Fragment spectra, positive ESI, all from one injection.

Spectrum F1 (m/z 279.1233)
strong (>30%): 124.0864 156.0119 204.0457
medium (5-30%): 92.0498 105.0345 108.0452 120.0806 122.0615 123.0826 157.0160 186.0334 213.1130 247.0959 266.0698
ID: Fragments with one fitting formula: 124.0864 C6H10N3+, 120.0806 C8H10N+, 108.0452 C6H6NO+, 92.0498 C6H6N+. tR 135 s.

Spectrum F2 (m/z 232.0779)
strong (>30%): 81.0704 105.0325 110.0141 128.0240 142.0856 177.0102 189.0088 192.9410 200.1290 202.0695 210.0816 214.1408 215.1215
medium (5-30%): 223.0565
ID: Fragments with one fitting formula: 81.0704 C6H9+. tR 143 s.

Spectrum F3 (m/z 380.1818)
strong (>30%): 248.1392 [C13H18N3O2+ from *n1ccc2ncc(CC(=O)CCCCC)n2c1=O]
medium (5-30%): 150.0667 [C7H8N3O+] 249.1424 380.1808 [C18H26N3O6+ (precursor)]
weak (<5%): 151.0711 171.1001 189.1136 190.1154 250.1480
ID: Likely CCCCCC(=O)Cc1cnc2ccn(C3OC(CO)C(O)C3O)c(=O)n12 (C18H25N3O6, [M+H]+). Likely class: Pyrimidine nucleosides. tR 176 s.
Structure candidates for C18H25N3O6 [M+H]+, most likely first: CCCCCC(=O)Cc1cnc2ccn(C3OC(CO)C(O)C3O)c(=O)n12 (0.76); other (0.24)

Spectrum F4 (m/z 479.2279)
strong (>30%): 107.0492 [C7H7O+] 187.1110 [C13H15O+] 281.1538 [C19H21O2+]
medium (5-30%): 108.0527 131.0476 133.0644 [C9H9O+] 147.0805 [C10H11O+] 161.0968 [C11H13O+] 173.0602 [C11H9O2+] 282.1554 299.1643 [C19H23O3+] 300.1682 317.1745 [C19H25O4+] 323.1634
ID: [M+H]+ of C25H34O9; a weak lead is OCC1OC(OC(CCc2ccc(O)cc2)CC(O)CCc2ccc(O)cc2)C(O)C(O)C1O or something close to it. tR 180 s.
Structure candidates for C25H34O9 [M+H]+, most likely first: OCC1OC(OC(CCc2ccc(O)cc2)CC(O)CCc2ccc(O)cc2)C(O)C(O)C1O (0.32); OCC1OC(OC(CCc2ccc(O)cc2)C(O)CCCc2ccc(O)cc2)C(O)C(O)C1O (0.04); other (0.64)

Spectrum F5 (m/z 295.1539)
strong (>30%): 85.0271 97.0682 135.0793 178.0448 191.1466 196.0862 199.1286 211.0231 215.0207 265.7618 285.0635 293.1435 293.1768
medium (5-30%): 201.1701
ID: Not annotated. tR 201 s.

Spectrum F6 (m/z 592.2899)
strong (>30%): 345.1797 [C16H27NO7+•] 421.1569 470.2656 592.2883 [C29H47NNaO8S+ (precursor)]
medium (5-30%): 179.0017 [C5H7O5S+] 247.0835 299.1783 337.1031 365.1317 394.3142 395.2415 422.1551 532.2711 533.2750 [C27H44NNaO6S+•]
ID: Likely formula C29H47NO8S ([M+Na]+, ion C29H47NNaO8S+). This scan alone may not settle the call. tR 215 s.

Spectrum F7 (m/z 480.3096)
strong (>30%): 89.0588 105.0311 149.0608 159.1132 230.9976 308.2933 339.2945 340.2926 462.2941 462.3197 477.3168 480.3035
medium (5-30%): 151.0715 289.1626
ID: Composition C23H47NO7P+; not identified further. This scan alone may not settle the call. tR 350 s.

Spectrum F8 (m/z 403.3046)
strong (>30%): 171.1385 [C10H19O2+]
medium (5-30%): 83.0832 100.1211 137.1291 150.1344 159.1187 172.1393 312.2901 368.3542 383.3328 385.1577 386.3380 395.2174 401.3103
ID: [M+H]+ of C22H42O6; a weak lead is Triethylene glycol bis(2-ethylhexanoate), CCCCC(CC)C(=O)OCCOCCOCCOC(=O)C(CC)CCCC or something close to it. tR 437 s.
Structure candidates for C22H42O6 [M+H]+, most likely first: Triethylene glycol bis(2-ethylhexanoate), CCCCC(CC)C(=O)OCCOCCOCCOC(=O)C(CC)CCCC (0.27); other (0.73)

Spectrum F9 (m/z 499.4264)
strong (>30%): 160.0764 [C10H10NO+] 499.4285 [C32H55N2O2+ (precursor)]
medium (5-30%): 132.0794 161.0786 175.0977 177.1005 482.3971 [C32H52NO2+ (NH3 lost)]
weak (<5%): 143.0740 144.0800 159.0670 481.4231 496.5540 496.8441 497.2908
ID: [M+H]+ of C32H54N2O2; a weak lead is N-behenoyl-5-hydroxytryptamide, CCCCCCCCCCCCCCCCCCCCCC(=O)NCCc1c[nH]c2ccc(O)cc12 or something close to it. Likely class: Indoles and derivatives. This scan alone may not settle the call. tR 514 s.
Structure candidates for C32H54N2O2 [M+H]+, most likely first: N-behenoyl-5-hydroxytryptamide, CCCCCCCCCCCCCCCCCCCCCC(=O)NCCc1c[nH]c2ccc(O)cc12 (0.35); other (0.65)

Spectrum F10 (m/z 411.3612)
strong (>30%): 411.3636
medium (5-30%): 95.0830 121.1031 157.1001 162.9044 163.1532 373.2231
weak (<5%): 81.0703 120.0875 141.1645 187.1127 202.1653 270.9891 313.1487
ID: Best ion formula, uncertain: C29H47O+. This scan alone may not settle the call. tR 538 s.

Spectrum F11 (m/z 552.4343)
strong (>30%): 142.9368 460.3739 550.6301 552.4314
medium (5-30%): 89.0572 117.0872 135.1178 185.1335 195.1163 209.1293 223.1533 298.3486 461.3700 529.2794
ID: Precursor loses C3H9NO2 to 461.3700. tR 585 s.

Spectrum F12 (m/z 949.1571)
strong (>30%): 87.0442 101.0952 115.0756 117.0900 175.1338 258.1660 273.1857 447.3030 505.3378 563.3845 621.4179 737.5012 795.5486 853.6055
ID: Fragments with one fitting formula: 115.0756 C6H11O2+, 87.0442 C4H7O2+. tR 591 s.

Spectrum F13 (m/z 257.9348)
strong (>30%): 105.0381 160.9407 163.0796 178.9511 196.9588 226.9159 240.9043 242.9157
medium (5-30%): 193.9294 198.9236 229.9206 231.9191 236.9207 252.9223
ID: Likely inorganic or metal-containing ion. tR 683 s.

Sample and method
Organism or sample type: Homo sapiens
Mass spectrometer: maXis
Sample metadata: material: feces
Study: Danone fermentation study
